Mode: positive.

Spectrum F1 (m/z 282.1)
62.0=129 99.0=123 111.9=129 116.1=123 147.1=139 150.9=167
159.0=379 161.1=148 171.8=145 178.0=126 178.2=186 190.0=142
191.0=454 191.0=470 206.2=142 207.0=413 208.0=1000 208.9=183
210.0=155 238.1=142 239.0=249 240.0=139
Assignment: [M+H]+ of C12H15N3O3S; best candidate, uncertain: Albendazole oxide, CCC[S+]([O-])c1ccc2nc(NC(=O)OC)[nH]c2c1. Confidence 0.58. Retention time: 191 s.
Structure candidates for C12H15N3O3S [M+H]+, most likely first: Albendazole oxide, CCC[S+]([O-])c1ccc2nc(NC(=O)OC)[nH]c2c1: 0.58; other: 0.42

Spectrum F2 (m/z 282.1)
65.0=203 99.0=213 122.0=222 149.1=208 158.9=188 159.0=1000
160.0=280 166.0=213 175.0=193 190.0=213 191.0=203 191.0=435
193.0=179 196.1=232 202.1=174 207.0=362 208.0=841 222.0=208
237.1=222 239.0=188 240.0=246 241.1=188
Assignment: [M+H]+ of C12H15N3O3S; best candidate, uncertain: Albendazole oxide, CCC[S+]([O-])c1ccc2nc(NC(=O)OC)[nH]c2c1. Retention time: 189 s.

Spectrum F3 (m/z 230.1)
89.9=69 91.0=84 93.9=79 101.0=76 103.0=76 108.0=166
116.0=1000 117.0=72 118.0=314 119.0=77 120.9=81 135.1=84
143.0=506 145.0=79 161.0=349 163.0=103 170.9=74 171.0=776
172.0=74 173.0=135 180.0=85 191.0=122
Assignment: [M+H]+ of C6H8ClN7O; best candidate, uncertain: Amiloride, NC(N)=NC(=O)c1nc(Cl)c(N)nc1N. Likely class: Diazines. Confidence 0.51. Retention time: 157 s.
Structure candidates for C6H8ClN7O [M+H]+, most likely first: Amiloride, NC(N)=NC(=O)c1nc(Cl)c(N)nc1N: 0.51; N=NCNC(=O)c1nc(Cl)c(N)nc1N: 0.07; other: 0.42

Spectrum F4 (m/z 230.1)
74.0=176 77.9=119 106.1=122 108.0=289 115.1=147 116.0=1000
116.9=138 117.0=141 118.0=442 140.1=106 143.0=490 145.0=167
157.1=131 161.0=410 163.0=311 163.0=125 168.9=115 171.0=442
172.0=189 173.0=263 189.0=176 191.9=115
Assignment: Likely Amiloride, NC(N)=NC(=O)c1nc(Cl)c(N)nc1N or a close isomer (C6H8ClN7O, [M+H]+). Likely class: Diazines. Confidence 0.87. Retention time: 153 s.
Structure candidates for C6H8ClN7O [M+H]+, most likely first: Amiloride, NC(N)=NC(=O)c1nc(Cl)c(N)nc1N: 0.50; N=NCNC(=O)c1nc(Cl)c(N)nc1N: 0.07; other: 0.43

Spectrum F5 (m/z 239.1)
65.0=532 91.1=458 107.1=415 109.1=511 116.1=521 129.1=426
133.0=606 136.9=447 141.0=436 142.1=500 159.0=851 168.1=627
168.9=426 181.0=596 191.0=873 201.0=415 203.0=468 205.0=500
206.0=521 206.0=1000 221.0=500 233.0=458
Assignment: Tentative composition C12H15O5+. This scan alone may not settle the call. Retention time: 201 s.

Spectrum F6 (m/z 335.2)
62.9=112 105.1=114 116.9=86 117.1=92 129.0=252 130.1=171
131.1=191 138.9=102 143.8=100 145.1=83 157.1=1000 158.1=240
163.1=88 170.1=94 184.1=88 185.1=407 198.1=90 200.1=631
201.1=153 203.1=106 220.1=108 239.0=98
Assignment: Likely Cc1cccc(C(=O)NCN2CCN(c3ccccc3C#N)CC2)c1 (C20H22N4O, [M+H]+). Likely class: Diazinanes. Confidence 0.79. Retention time: 209 s.
Structure candidates for C20H22N4O [M+H]+, most likely first: Cc1cccc(C(=O)NCN2CCN(c3ccccc3C#N)CC2)c1: 0.79; other: 0.21

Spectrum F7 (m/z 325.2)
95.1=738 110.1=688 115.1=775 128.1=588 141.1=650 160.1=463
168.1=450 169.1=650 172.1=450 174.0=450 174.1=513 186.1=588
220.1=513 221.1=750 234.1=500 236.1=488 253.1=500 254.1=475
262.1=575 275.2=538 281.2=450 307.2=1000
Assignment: Tentative composition C20H25N2O2+. This scan alone may not settle the call. Retention time: 175 s.

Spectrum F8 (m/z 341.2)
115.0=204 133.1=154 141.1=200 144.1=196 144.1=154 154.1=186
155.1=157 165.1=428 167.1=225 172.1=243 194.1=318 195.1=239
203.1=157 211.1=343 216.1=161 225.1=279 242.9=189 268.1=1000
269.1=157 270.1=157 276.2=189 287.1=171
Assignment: [M+H]+ of C20H28N4O; best candidate, uncertain: terguride, CCN(CC)C(=O)NC1CC2c3cccc4[nH]cc(c34)CC2N(C)C1. Retention time: 192 s.

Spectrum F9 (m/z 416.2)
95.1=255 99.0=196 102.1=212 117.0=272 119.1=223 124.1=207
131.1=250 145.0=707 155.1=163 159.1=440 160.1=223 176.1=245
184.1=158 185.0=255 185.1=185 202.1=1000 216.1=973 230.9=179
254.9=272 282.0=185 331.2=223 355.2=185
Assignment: Likely formula C20H33NO8 ([M+H]+, ion C20H34NO8+). This scan alone may not settle the call. Confidence 0.86. Retention time: 189 s.
Structure candidates for C20H33NO8 [M+H]+, most likely first: COC(=O)CCC(=O)OCCN1C(C)(C)CC(OC(=O)CCC(=O)O)CC1(C)C (in silico): 0.14; other: 0.86

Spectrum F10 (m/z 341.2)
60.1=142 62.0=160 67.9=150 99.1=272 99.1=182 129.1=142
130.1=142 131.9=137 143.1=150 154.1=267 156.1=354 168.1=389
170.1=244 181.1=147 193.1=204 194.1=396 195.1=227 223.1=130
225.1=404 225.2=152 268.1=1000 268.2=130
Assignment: [M+H]+ of C20H28N4O; best candidate, uncertain: terguride, CCN(CC)C(=O)NC1CC2c3cccc4[nH]cc(c34)CC2N(C)C1. Likely class: Diazanaphthalenes. Confidence 0.58. Retention time: 206 s.
Structure candidates for C20H28N4O [M+H]+, most likely first: terguride, CCN(CC)C(=O)NC1CC2c3cccc4[nH]cc(c34)CC2N(C)C1: 0.58; other: 0.42

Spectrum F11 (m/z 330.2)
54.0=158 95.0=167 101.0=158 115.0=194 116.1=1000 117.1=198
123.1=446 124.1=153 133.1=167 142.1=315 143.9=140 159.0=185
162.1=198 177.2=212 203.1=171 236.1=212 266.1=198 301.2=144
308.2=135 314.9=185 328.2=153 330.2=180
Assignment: Likely formula C17H31NO5 ([M+H]+, ion C17H32NO5+). This scan alone may not settle the call. Confidence 0.77. Retention time: 186 s.

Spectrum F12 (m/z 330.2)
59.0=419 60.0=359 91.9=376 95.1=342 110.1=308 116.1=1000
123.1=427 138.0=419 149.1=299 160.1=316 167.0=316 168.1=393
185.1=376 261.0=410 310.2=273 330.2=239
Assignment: Tentative composition C17H32NO5+. This scan alone may not settle the call. Retention time: 185 s.

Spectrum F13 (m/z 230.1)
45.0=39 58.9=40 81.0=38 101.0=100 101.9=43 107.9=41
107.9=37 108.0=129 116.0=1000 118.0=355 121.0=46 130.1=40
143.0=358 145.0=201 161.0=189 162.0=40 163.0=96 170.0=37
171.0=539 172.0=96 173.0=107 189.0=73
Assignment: [M+H]+ of C6H8ClN7O; best candidate, uncertain: Amiloride, NC(N)=NC(=O)c1nc(Cl)c(N)nc1N. Likely class: Diazines. Confidence 0.52. Retention time: 158 s.
Structure candidates for C6H8ClN7O [M+H]+, most likely first: Amiloride, NC(N)=NC(=O)c1nc(Cl)c(N)nc1N: 0.52; N=NCNC(=O)c1nc(Cl)c(N)nc1N: 0.07; other: 0.41

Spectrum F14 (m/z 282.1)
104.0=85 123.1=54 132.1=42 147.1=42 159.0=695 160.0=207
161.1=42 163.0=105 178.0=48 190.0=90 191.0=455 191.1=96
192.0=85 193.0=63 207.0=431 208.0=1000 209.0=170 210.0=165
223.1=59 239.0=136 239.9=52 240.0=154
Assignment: [M+H]+ of C12H15N3O3S; best candidate, uncertain: Albendazole oxide, CCC[S+]([O-])c1ccc2nc(NC(=O)OC)[nH]c2c1. Likely class: Benzimidazoles. Confidence 0.58. Retention time: 193 s.
Structure candidates for C12H15N3O3S [M+H]+, most likely first: Albendazole oxide, CCC[S+]([O-])c1ccc2nc(NC(=O)OC)[nH]c2c1: 0.58; other: 0.42

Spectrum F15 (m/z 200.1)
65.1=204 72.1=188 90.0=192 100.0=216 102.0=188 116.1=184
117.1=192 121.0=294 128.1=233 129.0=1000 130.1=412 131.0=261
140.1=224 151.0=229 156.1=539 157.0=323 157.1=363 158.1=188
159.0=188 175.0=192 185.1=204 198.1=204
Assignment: Tentative composition C12H14N3+. Possibly formed in the source. Retention time: 216 s.

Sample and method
Instrument: maXis
Run type: standard
Extract: methanol
Dose: 10 µM
Dataset: NIH Pharmacologically Active Library
